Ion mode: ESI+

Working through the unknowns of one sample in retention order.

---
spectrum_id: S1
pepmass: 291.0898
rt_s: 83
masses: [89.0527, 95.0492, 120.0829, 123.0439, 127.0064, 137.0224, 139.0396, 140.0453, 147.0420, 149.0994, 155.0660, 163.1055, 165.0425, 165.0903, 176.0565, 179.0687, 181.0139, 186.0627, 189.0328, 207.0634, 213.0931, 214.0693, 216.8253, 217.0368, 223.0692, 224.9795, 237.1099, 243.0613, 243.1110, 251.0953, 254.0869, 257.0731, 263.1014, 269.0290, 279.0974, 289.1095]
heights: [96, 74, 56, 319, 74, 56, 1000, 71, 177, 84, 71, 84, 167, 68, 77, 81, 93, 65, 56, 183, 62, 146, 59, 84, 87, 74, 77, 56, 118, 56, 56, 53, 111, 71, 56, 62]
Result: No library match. No formula scored well. Fragments with one fitting formula: 123.0439 C7H7O2+, 95.0492 C6H7O+.

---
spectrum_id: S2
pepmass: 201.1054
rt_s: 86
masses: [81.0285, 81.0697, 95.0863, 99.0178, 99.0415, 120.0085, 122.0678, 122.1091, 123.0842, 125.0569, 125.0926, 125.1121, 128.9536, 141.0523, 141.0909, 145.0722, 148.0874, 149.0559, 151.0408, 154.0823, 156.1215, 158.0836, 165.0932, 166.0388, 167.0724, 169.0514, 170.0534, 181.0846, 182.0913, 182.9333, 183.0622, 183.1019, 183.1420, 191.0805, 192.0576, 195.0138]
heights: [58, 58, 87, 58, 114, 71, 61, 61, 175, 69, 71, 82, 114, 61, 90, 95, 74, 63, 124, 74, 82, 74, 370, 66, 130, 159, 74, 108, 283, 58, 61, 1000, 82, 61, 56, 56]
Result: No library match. No formula scored well. Fragments with one fitting formula: 81.0697 C6H9+.

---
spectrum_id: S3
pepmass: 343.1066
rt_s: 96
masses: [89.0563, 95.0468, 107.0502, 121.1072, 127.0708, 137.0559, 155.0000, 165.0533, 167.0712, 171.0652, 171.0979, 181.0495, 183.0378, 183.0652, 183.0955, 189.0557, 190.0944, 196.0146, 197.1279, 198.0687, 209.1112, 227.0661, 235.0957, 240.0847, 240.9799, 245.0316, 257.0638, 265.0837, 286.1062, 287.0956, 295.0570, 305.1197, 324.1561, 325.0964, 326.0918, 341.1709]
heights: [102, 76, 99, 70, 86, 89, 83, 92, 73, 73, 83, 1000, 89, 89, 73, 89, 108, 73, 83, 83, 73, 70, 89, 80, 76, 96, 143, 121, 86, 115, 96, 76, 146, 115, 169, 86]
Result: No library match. No formula scored well. Mass differences fit H2O to 325.0964.

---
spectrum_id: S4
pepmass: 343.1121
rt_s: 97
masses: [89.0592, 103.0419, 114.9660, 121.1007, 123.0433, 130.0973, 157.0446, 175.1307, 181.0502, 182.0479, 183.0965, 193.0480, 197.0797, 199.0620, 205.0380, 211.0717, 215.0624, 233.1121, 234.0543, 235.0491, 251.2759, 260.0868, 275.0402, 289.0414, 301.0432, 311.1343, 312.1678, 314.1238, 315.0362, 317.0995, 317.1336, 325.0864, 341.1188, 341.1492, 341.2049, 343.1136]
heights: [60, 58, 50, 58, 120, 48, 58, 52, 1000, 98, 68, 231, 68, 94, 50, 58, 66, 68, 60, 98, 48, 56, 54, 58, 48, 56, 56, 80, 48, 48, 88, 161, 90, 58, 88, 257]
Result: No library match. No formula scored well. Fragments with one fitting formula: 121.1007 C9H13+, 89.0592 C4H9O2+.

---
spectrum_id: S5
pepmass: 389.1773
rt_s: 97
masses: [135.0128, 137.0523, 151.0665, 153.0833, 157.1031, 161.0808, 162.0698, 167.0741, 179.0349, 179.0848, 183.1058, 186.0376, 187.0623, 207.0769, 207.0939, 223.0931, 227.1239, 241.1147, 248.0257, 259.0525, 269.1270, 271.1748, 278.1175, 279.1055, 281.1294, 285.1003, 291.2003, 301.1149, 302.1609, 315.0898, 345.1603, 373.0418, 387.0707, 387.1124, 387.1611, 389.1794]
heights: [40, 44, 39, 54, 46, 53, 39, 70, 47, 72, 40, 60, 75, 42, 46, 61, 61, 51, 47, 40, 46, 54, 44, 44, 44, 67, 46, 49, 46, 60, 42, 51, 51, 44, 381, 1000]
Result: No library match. No formula scored well. Mass differences fit H3PO4 to 291.2003, C6H10O5 to 227.1239.

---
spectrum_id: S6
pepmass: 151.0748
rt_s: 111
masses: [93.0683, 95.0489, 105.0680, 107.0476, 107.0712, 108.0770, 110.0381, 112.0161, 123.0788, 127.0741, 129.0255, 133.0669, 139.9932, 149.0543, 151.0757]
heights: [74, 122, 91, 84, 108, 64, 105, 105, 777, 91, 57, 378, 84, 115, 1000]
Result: Composition C9H11O2+; not identified further. A better scan would help confirm this.

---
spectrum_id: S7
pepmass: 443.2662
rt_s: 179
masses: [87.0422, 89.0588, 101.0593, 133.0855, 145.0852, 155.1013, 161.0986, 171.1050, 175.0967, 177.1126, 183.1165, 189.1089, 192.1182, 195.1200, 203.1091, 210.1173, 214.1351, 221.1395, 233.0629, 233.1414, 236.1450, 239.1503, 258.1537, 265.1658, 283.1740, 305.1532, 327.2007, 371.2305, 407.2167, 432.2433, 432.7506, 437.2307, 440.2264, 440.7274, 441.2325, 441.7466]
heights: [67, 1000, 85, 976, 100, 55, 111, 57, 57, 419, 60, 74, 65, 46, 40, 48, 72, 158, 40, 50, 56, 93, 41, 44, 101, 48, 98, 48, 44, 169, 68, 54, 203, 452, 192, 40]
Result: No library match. No formula scored well. Fragments with one fitting formula: 145.0852 C7H13O3+, 133.0855 C6H13O3+, 101.0593 C5H9O2+. Possible markers: 133.0855 (polyethylene glycol unit).

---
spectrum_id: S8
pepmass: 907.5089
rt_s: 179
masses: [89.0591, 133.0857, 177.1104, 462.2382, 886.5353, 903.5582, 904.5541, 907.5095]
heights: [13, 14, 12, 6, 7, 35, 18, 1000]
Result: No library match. No formula scored well. Fragments with one fitting formula: 133.0857 C6H13O3+, 89.0591 C4H9O2+. Possible markers: 133.0857 (polyethylene glycol unit), 89.0591 (polyethylene glycol unit).

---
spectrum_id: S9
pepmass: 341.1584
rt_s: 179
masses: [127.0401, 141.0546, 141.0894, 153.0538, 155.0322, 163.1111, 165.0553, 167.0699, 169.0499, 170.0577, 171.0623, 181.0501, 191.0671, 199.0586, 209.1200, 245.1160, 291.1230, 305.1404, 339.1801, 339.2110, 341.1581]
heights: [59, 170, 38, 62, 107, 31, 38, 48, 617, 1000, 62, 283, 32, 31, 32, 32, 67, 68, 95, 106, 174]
annotation: [null, "C7H9O3+", null, "C8H9O3+", null, null, null, "C9H11O3+", "C8H9O4+", "C8H10O4+•", null, null, null, null, null, null, "C16H19O5+ (CH6O2 lost)", null, null, null, "C17H25O7+ precursor"]
Result: Likely formula C17H24O7 ([M+H]+, ion C17H25O7+).

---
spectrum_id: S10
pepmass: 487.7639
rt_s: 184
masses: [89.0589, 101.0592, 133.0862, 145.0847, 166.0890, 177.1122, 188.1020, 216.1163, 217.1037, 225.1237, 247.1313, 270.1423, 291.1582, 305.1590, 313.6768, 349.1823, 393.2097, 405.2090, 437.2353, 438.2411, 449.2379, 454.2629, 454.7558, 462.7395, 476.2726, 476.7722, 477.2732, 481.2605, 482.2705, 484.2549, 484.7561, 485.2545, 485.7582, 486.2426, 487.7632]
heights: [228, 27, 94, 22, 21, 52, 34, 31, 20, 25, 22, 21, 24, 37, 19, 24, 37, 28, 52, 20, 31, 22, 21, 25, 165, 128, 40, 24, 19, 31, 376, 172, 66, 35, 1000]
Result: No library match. No formula scored well. Fragments with one fitting formula: 133.0862 C6H13O3+, 101.0592 C5H9O2+, 89.0589 C4H9O2+. Possible markers: 133.0862 (polyethylene glycol unit), 89.0589 (polyethylene glycol unit).

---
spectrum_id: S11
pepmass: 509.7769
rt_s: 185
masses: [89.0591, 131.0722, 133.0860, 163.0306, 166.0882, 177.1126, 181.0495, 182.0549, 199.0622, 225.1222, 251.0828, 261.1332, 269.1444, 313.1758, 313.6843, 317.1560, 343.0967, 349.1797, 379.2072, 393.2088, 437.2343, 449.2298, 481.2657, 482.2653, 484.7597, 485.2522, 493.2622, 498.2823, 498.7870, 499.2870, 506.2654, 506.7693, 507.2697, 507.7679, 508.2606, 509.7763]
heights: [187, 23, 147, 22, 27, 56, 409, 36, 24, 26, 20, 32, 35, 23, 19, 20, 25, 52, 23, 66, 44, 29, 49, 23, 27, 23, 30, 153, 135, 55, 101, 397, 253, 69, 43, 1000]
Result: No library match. No formula scored well. Fragments with one fitting formula: 133.0860 C6H13O3+, 89.0591 C4H9O2+. Possible markers: 133.0860 (polyethylene glycol unit), 89.0591 (polyethylene glycol unit).

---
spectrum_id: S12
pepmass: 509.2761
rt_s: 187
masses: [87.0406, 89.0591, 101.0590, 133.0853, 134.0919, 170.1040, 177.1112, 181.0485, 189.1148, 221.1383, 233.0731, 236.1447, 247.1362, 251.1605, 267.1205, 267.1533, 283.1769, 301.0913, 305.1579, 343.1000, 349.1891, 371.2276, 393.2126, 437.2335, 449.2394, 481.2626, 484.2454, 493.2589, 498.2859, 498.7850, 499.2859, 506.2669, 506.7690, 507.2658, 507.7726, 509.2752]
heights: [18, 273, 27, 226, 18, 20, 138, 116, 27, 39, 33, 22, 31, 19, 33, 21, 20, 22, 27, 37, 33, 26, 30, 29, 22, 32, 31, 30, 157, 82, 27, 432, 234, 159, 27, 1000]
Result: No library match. No formula scored well. Fragments with one fitting formula: 133.0853 C6H13O3+, 89.0591 C4H9O2+. Possible markers: 133.0853 (polyethylene glycol unit), 89.0591 (polyethylene glycol unit).

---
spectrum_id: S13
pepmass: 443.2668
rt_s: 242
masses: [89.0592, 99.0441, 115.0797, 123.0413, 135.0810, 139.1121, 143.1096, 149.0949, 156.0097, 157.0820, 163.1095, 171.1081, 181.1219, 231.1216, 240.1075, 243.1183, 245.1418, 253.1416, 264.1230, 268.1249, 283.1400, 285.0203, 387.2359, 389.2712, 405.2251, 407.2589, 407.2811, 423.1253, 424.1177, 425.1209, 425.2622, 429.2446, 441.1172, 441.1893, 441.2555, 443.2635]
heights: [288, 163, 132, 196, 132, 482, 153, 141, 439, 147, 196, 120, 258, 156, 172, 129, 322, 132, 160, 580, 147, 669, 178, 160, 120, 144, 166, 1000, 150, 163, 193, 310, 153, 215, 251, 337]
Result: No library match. No formula scored well. Fragments with one fitting formula: 99.0441 C5H7O2+, 89.0592 C4H9O2+. Possible markers: 89.0592 (polyethylene glycol unit).

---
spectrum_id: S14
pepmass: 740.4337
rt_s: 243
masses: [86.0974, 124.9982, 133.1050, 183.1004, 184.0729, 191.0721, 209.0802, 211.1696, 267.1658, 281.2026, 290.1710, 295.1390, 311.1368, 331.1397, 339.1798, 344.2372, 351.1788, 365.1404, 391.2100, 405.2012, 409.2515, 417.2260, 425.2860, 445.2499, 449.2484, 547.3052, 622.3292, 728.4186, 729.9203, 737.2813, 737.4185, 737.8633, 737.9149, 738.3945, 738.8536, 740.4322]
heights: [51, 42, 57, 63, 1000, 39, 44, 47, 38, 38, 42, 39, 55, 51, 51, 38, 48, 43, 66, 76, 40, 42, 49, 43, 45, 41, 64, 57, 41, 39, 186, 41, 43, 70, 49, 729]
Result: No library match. Ranked ion formulas (unconfirmed): C40H63NNaO10+ 0.12.

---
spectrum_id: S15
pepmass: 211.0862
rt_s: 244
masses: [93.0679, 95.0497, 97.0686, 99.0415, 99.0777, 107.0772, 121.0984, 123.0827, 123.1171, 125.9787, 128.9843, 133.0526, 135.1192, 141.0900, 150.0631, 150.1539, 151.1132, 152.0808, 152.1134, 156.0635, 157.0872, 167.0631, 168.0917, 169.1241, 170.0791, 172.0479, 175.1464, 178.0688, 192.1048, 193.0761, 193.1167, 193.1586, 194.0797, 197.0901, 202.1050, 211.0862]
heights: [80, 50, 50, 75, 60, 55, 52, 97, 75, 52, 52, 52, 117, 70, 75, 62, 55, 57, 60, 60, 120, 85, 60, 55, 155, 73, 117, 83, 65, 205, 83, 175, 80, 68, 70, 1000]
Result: Composition C13H11N2O+; not identified further. A better scan would help confirm this.
